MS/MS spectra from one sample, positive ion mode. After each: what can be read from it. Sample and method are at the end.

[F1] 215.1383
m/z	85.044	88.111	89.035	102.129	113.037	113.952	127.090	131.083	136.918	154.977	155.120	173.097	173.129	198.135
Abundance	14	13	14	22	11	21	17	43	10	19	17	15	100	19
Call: Precursor loses C2H2O to 173.129. Fragments with one fitting formula: 88.111 C5H14N+. No confident formula. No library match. tR 1070 s.

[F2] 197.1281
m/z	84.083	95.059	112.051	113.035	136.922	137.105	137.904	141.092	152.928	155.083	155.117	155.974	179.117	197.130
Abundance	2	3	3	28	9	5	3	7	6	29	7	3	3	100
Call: Best ion formula, uncertain: C10H17N2O2+. This scan alone may not settle the call. tR 1078 s.

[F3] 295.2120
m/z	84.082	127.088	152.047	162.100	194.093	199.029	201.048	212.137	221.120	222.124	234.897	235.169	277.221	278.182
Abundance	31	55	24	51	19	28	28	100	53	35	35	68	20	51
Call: Fragments with one fitting formula: 127.088 C6H11N2O+, 84.082 C5H10N+. No confident formula. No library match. tR 1190 s.

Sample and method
Source: Rattus norvegicus
Method: RP LC-QTOF
Sex: Male
Time: 126 week of age
Strain: low capacity runner (LCR)
Treatment: untrained control
Material: plasma
Study: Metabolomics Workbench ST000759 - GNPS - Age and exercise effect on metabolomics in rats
